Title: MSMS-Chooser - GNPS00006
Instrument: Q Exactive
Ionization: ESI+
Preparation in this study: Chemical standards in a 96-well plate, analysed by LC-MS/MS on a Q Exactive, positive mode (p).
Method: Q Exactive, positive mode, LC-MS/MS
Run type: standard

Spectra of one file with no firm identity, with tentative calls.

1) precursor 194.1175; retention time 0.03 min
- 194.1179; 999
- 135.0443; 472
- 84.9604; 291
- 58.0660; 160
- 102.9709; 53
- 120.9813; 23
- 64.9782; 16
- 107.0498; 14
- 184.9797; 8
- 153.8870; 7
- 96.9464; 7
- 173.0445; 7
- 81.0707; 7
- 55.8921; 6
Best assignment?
[M]+ of C11H16NO2; best candidate, uncertain: (4-carboxyphenyl)methyl-trimethylazanium, C[N+](C)(C)Cc1ccc(C(=O)O)cc1. Estimated probability 0.53.
Chance of each structure for C11H16NO2 [M]+: (4-carboxyphenyl)methyl-trimethylazanium, C[N+](C)(C)Cc1ccc(C(=O)O)cc1 (0.53); (3-carboxyphenyl)methyl-trimethylazanium, C[N+](C)(C)Cc1cccc(C(=O)O)c1 (0.05); none of these (0.42)
Peak assignments: 58.0660 = C3H8N+; 135.0443 = C8H7O2+; 194.1179 = C11H16NO2+ precursor

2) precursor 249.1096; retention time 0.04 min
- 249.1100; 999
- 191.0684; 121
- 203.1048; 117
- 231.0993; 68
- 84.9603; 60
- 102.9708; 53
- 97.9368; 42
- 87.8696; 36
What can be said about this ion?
Tentative composition C12H18NaO4+. Estimated probability 0.66.
Peak assignments: 191.0684 = C9H12NaO3+; 203.1048 = C11H16NaO2+; 231.0993 = C12H16NaO3+; 249.1100 = C12H18NaO4+ precursor

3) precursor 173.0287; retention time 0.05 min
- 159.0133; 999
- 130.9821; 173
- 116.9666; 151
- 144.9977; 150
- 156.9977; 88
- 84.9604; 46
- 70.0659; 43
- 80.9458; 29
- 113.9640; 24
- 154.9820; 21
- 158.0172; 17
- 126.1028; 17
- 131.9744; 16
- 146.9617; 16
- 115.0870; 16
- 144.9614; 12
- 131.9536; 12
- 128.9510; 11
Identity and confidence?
Probably not a sample metabolite as such: magnesium adduct ion, MgC4H6N4ONa+. Estimated probability 0.83.

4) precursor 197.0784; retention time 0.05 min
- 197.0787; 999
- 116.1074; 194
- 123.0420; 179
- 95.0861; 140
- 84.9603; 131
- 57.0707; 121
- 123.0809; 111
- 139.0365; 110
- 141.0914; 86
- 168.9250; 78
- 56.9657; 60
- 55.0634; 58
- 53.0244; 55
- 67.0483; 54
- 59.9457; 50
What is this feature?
C8H14NaO4+; most likely C8H14O4 as [M+Na]+. No structure assigned. Estimated probability 0.83.
Peak assignments: 57.0707 = C4H9+; 95.0861 = C7H11+; 123.0420 = C5H8NaO2+; 123.0809 = C8H11O+; 139.0365 = C5H8NaO3+; 197.0787 = C8H14NaO4+ precursor

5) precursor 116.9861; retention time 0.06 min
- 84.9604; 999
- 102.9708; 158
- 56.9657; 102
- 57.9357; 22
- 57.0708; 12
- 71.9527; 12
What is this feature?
Likely inorganic or metal-containing ion. Estimated probability 0.80.

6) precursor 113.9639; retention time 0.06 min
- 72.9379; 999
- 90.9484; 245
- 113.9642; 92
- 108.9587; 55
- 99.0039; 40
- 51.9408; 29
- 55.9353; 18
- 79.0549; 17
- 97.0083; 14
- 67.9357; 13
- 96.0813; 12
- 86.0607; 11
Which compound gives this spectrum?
Probably not a sample metabolite as such: iron adduct ion, FeC2H4NO+. Estimated probability 0.97.

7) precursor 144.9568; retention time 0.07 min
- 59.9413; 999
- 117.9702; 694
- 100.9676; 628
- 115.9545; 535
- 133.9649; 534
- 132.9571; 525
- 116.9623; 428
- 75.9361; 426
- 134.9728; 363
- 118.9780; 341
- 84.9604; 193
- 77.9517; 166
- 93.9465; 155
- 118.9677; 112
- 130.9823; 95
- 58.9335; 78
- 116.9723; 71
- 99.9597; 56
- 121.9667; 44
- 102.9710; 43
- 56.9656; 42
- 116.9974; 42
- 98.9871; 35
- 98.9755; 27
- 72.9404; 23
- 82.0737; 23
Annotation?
Likely inorganic or metal-containing ion. Estimated probability 0.80.

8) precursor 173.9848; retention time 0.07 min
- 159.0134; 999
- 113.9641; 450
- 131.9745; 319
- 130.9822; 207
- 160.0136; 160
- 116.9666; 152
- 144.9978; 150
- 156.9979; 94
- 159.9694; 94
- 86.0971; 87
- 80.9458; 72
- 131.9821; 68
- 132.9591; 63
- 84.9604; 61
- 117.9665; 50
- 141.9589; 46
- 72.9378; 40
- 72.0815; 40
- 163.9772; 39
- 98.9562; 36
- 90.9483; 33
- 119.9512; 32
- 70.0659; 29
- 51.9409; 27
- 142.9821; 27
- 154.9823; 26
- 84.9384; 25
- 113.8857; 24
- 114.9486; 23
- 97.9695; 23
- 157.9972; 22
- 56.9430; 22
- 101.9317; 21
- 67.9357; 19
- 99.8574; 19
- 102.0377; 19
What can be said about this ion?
Likely inorganic or metal-containing ion. Estimated probability 0.80.

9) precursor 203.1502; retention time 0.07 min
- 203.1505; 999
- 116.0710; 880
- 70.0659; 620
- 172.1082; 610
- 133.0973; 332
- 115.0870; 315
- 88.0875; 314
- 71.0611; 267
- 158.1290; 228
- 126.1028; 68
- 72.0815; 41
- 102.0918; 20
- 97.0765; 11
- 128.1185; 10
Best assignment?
[M+H]+ of C8H18N4O2; best candidate, uncertain: Symmetric dimethylarginine, CN=C(NC)NCCCC(N)C(=O)O. Likely class: Carboxylic acids and derivatives. Estimated probability 0.52.
Chance of each structure for C8H18N4O2 [M+H]+: Symmetric dimethylarginine, CN=C(NC)NCCCC(N)C(=O)O (0.52); N,N-dimethylarginine, [H]N=C(NCCCC(N)C(=O)O)N(C)C (0.12); none of these (0.36)
Peak assignments: 70.0659 = C4H8N+; 71.0611 = C3H7N2+; 72.0815 = C4H10N+; 88.0875 = C3H10N3+; 115.0870 = C5H11N2O+; 116.0710 = C5H10NO2+; 126.1028 = C6H12N3+; 133.0973 = C5H13N2O2+; 158.1290 = C7H16N3O+; 172.1082 = C7H14N3O2+; 203.1505 = C8H19N4O2+ precursor

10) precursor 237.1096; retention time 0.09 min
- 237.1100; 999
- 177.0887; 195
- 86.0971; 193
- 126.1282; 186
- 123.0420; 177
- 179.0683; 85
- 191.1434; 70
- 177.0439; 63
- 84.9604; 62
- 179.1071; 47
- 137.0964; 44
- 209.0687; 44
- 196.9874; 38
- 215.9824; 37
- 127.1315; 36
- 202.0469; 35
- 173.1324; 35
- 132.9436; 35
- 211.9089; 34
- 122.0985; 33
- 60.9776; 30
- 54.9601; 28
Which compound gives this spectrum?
Mass differences fit C2H4O2 to 177.0887. Low-mass fragments fit 137.0964 C9H13O+.

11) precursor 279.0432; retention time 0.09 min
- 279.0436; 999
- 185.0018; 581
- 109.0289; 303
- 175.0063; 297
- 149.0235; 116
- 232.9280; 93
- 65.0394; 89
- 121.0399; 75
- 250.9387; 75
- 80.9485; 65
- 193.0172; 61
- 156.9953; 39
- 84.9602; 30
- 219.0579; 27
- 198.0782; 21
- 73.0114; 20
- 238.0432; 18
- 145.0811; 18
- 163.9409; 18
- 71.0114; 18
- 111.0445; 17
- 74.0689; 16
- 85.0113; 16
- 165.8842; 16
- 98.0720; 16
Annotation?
Likely metal adduct ion. Estimated probability 0.59.

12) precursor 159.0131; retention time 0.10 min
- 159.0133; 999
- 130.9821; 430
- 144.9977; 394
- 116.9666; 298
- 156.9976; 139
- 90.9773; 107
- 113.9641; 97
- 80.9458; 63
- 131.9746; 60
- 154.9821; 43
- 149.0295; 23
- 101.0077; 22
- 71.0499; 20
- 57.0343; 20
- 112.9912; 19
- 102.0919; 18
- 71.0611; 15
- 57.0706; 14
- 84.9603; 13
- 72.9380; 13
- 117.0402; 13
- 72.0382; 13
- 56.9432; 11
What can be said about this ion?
Likely inorganic or metal-containing ion. Estimated probability 0.80.

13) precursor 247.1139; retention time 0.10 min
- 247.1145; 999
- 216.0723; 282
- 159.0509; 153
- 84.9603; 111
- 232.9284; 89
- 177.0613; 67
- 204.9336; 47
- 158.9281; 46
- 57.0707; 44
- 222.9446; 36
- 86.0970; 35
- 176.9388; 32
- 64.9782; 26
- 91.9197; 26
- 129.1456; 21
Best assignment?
Mass differences fit CH5N to 216.0723.

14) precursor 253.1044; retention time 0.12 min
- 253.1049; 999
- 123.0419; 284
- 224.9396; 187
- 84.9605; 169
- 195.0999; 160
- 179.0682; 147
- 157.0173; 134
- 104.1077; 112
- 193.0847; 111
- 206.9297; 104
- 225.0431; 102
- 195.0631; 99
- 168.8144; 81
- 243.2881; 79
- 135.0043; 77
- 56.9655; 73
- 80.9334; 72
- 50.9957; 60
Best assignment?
Tentative composition C11H18NaO5+. This spectrum alone may not be enough to confirm it.

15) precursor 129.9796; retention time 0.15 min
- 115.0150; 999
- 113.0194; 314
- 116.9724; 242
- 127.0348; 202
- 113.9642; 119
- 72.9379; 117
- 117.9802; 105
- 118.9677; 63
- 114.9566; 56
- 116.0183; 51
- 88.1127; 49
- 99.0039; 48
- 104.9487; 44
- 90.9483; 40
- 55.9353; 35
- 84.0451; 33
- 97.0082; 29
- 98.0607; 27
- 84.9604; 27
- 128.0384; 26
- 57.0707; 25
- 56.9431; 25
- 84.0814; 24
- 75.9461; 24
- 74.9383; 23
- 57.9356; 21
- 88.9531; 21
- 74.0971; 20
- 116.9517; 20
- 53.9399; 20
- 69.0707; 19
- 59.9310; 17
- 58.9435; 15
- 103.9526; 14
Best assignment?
Likely inorganic or metal-containing ion. Estimated probability 0.80.

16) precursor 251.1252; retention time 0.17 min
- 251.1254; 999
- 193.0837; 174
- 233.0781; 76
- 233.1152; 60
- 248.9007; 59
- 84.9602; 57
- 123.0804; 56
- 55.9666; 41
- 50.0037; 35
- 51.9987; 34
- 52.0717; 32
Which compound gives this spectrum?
Tentative composition C12H20NaO4+.
